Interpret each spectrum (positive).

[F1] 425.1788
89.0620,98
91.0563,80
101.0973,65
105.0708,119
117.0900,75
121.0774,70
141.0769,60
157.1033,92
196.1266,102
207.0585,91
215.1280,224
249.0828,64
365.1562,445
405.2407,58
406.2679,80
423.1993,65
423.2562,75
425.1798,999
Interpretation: Tentative composition C19H30NaO9+. This scan alone may not settle the call. Elutes at 3.0 min.

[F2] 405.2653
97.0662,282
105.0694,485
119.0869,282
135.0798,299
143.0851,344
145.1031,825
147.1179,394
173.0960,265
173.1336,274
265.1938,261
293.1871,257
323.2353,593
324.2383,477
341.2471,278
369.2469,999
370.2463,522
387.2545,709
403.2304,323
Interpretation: Ion formula C24H37O5+; adduct and structure open. This scan alone may not settle the call. Elutes at 3.0 min.

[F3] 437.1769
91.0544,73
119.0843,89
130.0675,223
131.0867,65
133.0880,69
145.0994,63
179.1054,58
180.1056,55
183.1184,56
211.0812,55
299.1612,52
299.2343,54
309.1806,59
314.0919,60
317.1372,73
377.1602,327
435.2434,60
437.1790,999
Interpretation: Ion formula C20H30NaO9+; adduct and structure open. This scan alone may not settle the call. Elutes at 3.0 min.

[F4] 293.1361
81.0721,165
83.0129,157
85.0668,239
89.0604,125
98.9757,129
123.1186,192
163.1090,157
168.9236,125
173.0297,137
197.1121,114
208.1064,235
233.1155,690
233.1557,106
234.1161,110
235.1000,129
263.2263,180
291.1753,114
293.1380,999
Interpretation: Tentative composition C14H22NaO5+. Elutes at 3.0 min.

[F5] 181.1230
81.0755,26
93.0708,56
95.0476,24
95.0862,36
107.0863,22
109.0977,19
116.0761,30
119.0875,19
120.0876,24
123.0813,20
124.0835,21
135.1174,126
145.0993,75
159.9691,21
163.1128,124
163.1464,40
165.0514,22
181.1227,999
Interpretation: Likely formula C11H16O2 ([M+H]+, ion C11H17O2+). Elutes at 3.1 min.
Possible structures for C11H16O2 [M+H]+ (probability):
  Dihydroactinidiolide, CC1(C)CCCC2(C)OC(=O)C=C12: 0.39
  C=C1C(=O)OC2CCC(C)CCC12: 0.06
  none of these: 0.55
Peak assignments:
  93.0708: C7H9+ (loss of C4H8O2)
  95.0862: C7H11+ (loss of C4H6O2)
  107.0863: C8H11+ (loss of C3H6O2)
  123.0813: C8H11O+ (loss of C3H6O)
  135.1174: C10H15+ (loss of CH2O2)
  163.1128: C11H15O+ (loss of H2O)
  181.1227: precursor

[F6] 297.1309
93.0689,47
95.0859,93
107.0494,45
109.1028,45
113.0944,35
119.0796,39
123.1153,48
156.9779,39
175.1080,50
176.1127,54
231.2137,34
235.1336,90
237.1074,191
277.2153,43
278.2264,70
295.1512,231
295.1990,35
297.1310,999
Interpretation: Tentative composition C13H22NaO6+. Elutes at 3.1 min.

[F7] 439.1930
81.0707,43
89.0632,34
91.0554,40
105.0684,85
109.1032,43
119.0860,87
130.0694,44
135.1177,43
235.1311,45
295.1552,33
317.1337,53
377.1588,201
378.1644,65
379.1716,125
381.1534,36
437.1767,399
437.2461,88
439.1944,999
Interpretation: Tentative composition C20H32NaO9+. This scan alone may not settle the call. Elutes at 3.1 min.

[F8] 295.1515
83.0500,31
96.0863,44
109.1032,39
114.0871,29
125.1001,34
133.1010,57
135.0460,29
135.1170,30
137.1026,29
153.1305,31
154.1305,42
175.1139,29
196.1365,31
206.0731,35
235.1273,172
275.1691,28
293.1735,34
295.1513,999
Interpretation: Tentative composition C14H24NaO5+. Elutes at 3.2 min.

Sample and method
Source: Homo sapiens
Instrument: maXis
Study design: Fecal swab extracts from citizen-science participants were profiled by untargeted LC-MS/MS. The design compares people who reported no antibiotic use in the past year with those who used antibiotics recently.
Material: feces (swab extract)
Method: RP C18 LC-MS/MS positive, maXis qTOF
Extract: 90% ethanol
Title: AMG 500 antibiotics 09222016
Tags: Fecal, American Gut, antibiotic
